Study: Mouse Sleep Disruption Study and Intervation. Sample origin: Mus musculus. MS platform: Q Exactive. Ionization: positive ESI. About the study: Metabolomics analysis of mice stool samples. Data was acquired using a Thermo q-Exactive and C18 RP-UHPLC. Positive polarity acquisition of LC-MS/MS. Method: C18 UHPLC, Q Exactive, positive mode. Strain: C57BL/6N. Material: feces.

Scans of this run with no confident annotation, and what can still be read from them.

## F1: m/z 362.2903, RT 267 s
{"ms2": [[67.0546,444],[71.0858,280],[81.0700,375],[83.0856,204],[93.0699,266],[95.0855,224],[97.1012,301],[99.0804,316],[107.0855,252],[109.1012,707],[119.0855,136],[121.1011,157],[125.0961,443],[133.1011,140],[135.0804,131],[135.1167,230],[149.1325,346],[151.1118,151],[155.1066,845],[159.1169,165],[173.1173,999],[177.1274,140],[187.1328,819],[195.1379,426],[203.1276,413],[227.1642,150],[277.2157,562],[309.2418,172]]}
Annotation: Likely formula C19H36O5 ([M+NH4]+, ion C19H40NO5+). Estimated probability 0.98.
Peak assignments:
67.0546: C5H7+
71.0858: C5H11+
81.0700: C6H9+
83.0856: C6H11+
93.0699: C7H9+
95.0855: C7H11+
97.1012: C7H13+
99.0804: C6H11O+
107.0855: C8H11+
109.1012: C8H13+
119.0855: C9H11+
121.1011: C9H13+
125.0961: C8H13O+
133.1011: C10H13+
135.0804: C9H11O+
135.1167: C10H15+
149.1325: C11H17+
151.1118: C10H15O+
155.1066: C9H15O2+
159.1169: C12H15+
173.1173: C9H17O3+
177.1274: C12H17O+
187.1328: C10H19O3+
195.1379: C12H19O2+
203.1276: C10H19O4+
277.2157: C18H29O2+
309.2418: C19H33O3+

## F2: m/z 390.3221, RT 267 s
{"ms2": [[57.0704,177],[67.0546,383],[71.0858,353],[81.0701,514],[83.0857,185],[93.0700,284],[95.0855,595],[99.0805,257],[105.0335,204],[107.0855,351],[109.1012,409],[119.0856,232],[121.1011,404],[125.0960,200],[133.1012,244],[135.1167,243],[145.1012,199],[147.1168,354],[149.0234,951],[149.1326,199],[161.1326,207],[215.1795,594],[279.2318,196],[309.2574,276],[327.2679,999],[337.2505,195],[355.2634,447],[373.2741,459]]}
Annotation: Likely formula C21H40O5 ([M+NH4]+, ion C21H44NO5+). This scan alone may not settle the call. Estimated probability 0.84.
Peak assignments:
57.0704: C4H9+
67.0546: C5H7+
71.0858: C5H11+
81.0701: C6H9+
83.0857: C6H11+
93.0700: C7H9+
95.0855: C7H11+
99.0805: C6H11O+
105.0335: C7H5O+
107.0855: C8H11+
109.1012: C8H13+
119.0856: C9H11+
121.1011: C9H13+
125.0960: C8H13O+
133.1012: C10H13+
135.1167: C10H15+
145.1012: C11H13+
147.1168: C11H15+
149.1326: C11H17+
161.1326: C12H17+
279.2318: C18H31O2+

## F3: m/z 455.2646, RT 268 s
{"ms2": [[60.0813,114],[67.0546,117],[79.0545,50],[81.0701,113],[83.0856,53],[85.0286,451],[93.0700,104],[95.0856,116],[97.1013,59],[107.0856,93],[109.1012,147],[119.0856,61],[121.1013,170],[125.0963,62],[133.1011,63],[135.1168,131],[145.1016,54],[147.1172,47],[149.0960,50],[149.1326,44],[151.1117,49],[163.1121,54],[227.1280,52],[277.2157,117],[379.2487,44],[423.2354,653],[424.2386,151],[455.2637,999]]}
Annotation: Ion formula probably C24H39O8+. Estimated probability 0.57.
Peak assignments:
67.0546: C5H7+
79.0545: C6H7+
81.0701: C6H9+
83.0856: C6H11+
85.0286: C4H5O2+
93.0700: C7H9+
95.0856: C7H11+
97.1013: C7H13+
107.0856: C8H11+
109.1012: C8H13+
119.0856: C9H11+
121.1013: C9H13+
125.0963: C8H13O+
133.1011: C10H13+
135.1168: C10H15+
145.1016: C11H13+
147.1172: C11H15+
149.0960: C10H13O+
149.1326: C11H17+
151.1117: C10H15O+
163.1121: C11H15O+
227.1280: C12H19O4+
277.2157: C18H29O2+
379.2487: C22H35O5+
423.2354: C23H35O7+
455.2637: C24H39O8+ (precursor)
